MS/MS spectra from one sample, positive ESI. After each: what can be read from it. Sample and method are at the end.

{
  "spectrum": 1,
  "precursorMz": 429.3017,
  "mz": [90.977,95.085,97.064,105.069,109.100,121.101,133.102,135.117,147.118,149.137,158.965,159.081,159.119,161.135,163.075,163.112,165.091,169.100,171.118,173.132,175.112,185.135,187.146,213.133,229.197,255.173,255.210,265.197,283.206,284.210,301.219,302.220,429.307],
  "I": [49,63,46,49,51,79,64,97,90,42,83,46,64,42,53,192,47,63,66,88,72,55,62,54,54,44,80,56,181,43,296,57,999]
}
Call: Small ions: 173.132 C13H17+, 163.112 C11H15O+, 147.118 C11H15+, 135.117 C10H15+, 133.102 C10H13+, 121.101 C9H13+, 95.085 C7H11+. Observed at 452 s.

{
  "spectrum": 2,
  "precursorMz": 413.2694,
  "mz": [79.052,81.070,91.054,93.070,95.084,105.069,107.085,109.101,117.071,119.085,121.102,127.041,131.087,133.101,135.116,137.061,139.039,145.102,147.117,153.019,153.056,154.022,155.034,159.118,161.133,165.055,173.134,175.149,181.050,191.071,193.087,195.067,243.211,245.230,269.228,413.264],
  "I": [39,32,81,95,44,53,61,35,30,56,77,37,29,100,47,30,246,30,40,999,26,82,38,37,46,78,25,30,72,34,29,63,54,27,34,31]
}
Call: [M+H]+ of C26H36O4; a weak lead is Moniliferanone B, CCCCCC=CCC=CCC=CCC=CCCCC(=O)c1c(O)cc(O)cc1O or something close to it. Observed at 496 s.
Candidates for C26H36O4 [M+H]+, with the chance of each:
- 42% Moniliferanone B, CCCCCC=CCC=CCC=CCC=CCCCC(=O)c1c(O)cc(O)cc1O
- 58% other
Fragment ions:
- 91.054 C7H7+
- 93.070 C7H9+
- 105.069 C8H9+
- 107.085 C8H11+
- 119.085 C9H11+
- 121.102 C9H13+
- 133.101 C10H13+
- 135.116 C10H15+
- 139.039 C7H7O3+
- 153.019 C7H5O4+
- 161.133 C12H17+
- 165.055 C9H9O3+
- 181.050 C9H9O4+
- 243.211 C18H27+
- 413.264 C26H37O4+ (precursor)

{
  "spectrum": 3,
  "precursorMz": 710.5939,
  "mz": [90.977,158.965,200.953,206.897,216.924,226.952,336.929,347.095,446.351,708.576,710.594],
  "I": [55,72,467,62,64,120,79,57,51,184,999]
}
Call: Tentative composition C42H80NO7+. Observed at 636 s.

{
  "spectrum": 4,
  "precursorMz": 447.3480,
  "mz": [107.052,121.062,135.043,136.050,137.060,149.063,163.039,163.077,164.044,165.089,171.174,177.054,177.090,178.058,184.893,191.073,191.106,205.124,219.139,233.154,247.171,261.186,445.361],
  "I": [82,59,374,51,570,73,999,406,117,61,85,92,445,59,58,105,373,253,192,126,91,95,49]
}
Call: Tentative formulas, best first: C28H47O4+, score 0.74. If C28H47O4+: main product ions: 261.186 C17H25O2+, 233.154 C15H21O2+, 219.139 C14H19O2+, 191.106 C12H15O2+, 177.090 C11H13O2+, 177.054 C10H9O3+, 171.174 C11H23O+, 163.039 C9H7O3+, 137.060 C8H9O2+, 135.043 C8H7O2+. Observed at 537 s.

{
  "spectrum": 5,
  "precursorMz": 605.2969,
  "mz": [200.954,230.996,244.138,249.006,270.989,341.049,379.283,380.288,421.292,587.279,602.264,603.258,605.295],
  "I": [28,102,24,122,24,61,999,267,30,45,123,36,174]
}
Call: Tentatively the lipid SQMG 18:1 (C27H50O11S, [M+Na]+). Observed at 459 s.
Fragment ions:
- 230.996 C8H7O6S+
- 249.006 C8H9O7S+
- 605.295 C27H50NaO11S+ (precursor)

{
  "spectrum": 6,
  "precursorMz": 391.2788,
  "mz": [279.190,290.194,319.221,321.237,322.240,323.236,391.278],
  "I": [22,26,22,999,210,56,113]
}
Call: Tentative formulas, best first: C23H39N2OS+, score 0.32. Observed at 490 s.

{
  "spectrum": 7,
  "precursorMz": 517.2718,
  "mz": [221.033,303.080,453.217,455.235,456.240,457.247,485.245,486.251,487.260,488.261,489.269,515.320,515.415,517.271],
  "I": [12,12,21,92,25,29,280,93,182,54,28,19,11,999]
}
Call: Tentative formulas, best first: C31H37N2O5+, score 0.28. Precursor loses CH2O to 487.260, CH4O to 485.245, C2H4O2 to 457.247. Observed at 455 s.

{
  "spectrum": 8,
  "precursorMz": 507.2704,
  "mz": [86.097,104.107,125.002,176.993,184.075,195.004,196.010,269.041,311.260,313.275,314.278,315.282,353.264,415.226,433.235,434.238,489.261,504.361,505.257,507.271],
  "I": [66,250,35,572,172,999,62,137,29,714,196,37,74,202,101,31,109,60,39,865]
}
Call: Probably LPG 16:0, C22H45O9P, as [M+Na]+. Observed at 454 s.
Fragment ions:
- 176.993 C3H7NaO5P+
- 195.004 C3H9NaO6P+
- 313.275 C19H37O3+
- 353.264 C19H38NaO4+
- 415.226 C21H36O6P+ loss of CH9NaO3
- 433.235 C21H38O7P+ loss of CH7NaO2
- 489.261 C22H43NaO8P+ loss of H2O
- 507.271 C22H45NaO9P+ (precursor)

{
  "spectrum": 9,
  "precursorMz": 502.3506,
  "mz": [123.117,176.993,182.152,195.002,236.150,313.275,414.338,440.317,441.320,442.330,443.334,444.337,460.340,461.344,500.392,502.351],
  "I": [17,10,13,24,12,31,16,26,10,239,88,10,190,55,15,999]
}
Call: Tentative composition C28H49NNaO5+. This ion alone may not settle the call. Observed at 455 s.
Fragment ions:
- 123.117 C9H15+
- 182.152 C9H21NNaO+
- 236.150 C10H22NO5+
- 313.275 C19H37O3+
- 414.338 C27H44NO2+ loss of CH5NaO3
- 442.330 C26H45NNaO3+ loss of C2H4O2
- 460.340 C26H47NNaO4+ loss of C2H2O
- 502.351 C28H49NNaO5+ (precursor)

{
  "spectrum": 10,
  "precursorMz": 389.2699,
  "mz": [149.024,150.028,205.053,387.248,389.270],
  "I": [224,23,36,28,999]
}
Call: Tentative composition C24H37O4+. Observed at 554 s.
Candidates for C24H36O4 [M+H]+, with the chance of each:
- 29% 2-[(E)-hexadec-1-enoxy]carbonylbenzoic acid, CCCCCCCCCCCCCCC=COC(=O)c1ccccc1C(=O)O
- 11% 2-[(E)-hexadec-4-enoxy]carbonylbenzoic acid, CCCCCCCCCCCC=CCCCOC(=O)c1ccccc1C(=O)O
- 7% 2-[(E)-hexadec-8-enoxy]carbonylbenzoic acid, CCCCCCCC=CCCCCCCCOC(=O)c1ccccc1C(=O)O
- 6% 2-[(E)-hexadec-9-enoxy]carbonylbenzoic acid, CCCCCCC=CCCCCCCCCOC(=O)c1ccccc1C(=O)O
- 6% 2-[(E)-hexadec-3-enoxy]carbonylbenzoic acid, CCCCCCCCCCCCC=CCCOC(=O)c1ccccc1C(=O)O
- 41% other
Fragment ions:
- 149.024 C8H5O3+
- 389.270 C24H37O4+ (precursor)

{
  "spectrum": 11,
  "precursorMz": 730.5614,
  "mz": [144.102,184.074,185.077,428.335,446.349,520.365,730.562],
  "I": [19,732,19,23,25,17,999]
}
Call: Tentative formulas, best first: C42H77NNaO7+, score 0.13. Observed at 514 s.

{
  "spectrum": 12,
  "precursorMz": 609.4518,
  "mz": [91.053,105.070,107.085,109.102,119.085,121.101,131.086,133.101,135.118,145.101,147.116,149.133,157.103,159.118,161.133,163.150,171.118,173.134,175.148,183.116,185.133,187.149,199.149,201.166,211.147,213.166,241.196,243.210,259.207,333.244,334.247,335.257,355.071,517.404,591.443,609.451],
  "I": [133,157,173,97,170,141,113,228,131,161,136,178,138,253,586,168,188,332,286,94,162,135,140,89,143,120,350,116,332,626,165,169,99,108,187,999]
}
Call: Ion formula C39H61O5+; adduct and structure open. Observed at 546 s.
Fragment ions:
- 91.053 C7H7+
- 105.070 C8H9+
- 107.085 C8H11+
- 109.102 C8H13+
- 119.085 C9H11+
- 121.101 C9H13+
- 131.086 C10H11+
- 133.101 C10H13+
- 145.101 C11H13+
- 147.116 C11H15+
- 149.133 C11H17+
- 159.118 C12H15+
- 161.133 C12H17+
- 171.118 C13H15+
- 175.148 C13H19+
- 183.116 C14H15+
- 185.133 C14H17+
- 187.149 C14H19+
- 199.149 C15H19+
- 211.147 C16H19+
- 241.196 C18H25+
- 243.210 C18H27+
- 259.207 C18H27O+
- 335.257 C21H35O3+
- 517.404 C36H53O2+ loss of C3H8O3
- 591.443 C39H59O4+ loss of H2O
- 609.451 C39H61O5+ (precursor)

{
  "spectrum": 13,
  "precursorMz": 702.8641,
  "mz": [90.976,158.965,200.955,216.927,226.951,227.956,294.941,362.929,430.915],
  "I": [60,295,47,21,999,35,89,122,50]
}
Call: Probably not a sample metabolite as such: salt cluster ion, C7H14O21P2Na9+. A better scan would help confirm this. Observed at 671 s.

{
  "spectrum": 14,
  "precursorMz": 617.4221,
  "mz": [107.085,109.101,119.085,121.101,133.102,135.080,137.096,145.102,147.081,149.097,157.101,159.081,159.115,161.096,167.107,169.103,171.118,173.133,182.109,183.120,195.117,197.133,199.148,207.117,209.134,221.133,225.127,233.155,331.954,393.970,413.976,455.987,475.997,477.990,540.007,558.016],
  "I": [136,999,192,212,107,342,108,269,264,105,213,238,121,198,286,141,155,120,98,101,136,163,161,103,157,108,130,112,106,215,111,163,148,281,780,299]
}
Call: Ion C40H57O5+, likely [M+H]+ of C40H56O5; structure open. Class: Prenol lipids. Observed at 451 s.
Candidates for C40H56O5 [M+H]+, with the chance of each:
- 30% Fucoxanthinol, CC(C=C=C1C(C)(C)CC(O)CC1(C)O)=CC=CC(C)=CC=CC=C(C)C=CC=C(C)C(=O)CC12OC1(C)CC(O)CC2(C)C
- 11% CC(C=CC=C(C#CC1C(C)=CC(O)CC1(C)C)CO)=CC=CC=C(C)C=CC=C(C)C(=O)CC1C(C)(C)CC(O)CC1(C)O
- 5% Allenicmytiloxanthin, CC(C=C=C1C(C)(C)CC(O)CC1(C)O)=CC=CC(C)=CC=CC=C(C)C=CC=C(C)C(O)=CC(=O)C1(C)CC(O)CC1(C)C
- 4% CC(C=CC=C(C)C=CC12OC1(C)CC(O)CC2(C)C)=CC=CC=C(C)C=CC=C(C=C=C1C(C)(C)CC(O)CC1(C)O)CO
- 3% CC(C=CC=C(C)C=CC1C(C)(C)CC(O)CC1(C)O)=CC=CC=C(C)C=CC=C(C)C(=O)CC1(O)C(C)=CC(=O)CC1(C)C
- 47% other
Fragment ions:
- 107.085 C8H11+
- 109.101 C8H13+
- 119.085 C9H11+
- 121.101 C9H13+
- 135.080 C9H11O+
- 137.096 C9H13O+
- 145.102 C11H13+
- 147.081 C10H11O+
- 157.101 C12H13+
- 159.081 C11H11O+
- 161.096 C11H13O+
- 167.107 C10H15O2+
- 173.133 C13H17+
- 195.117 C15H15+
- 197.133 C15H17+
- 199.148 C15H19+
- 207.117 C16H15+
- 221.133 C17H17+
- 225.127 C16H17O+

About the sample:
Organism or sample type: Kyphosus hawaiiensis
Instrument: maXis
Study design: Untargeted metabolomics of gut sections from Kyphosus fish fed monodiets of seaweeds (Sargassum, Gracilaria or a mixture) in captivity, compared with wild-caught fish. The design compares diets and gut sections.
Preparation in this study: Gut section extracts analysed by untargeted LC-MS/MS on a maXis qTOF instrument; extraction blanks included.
Sample metadata: treatment: wild diet; material: stomach; setting: wild-caught
Project: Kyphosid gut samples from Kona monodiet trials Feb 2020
Keywords: fish, seaweed, digestion, metabolomics
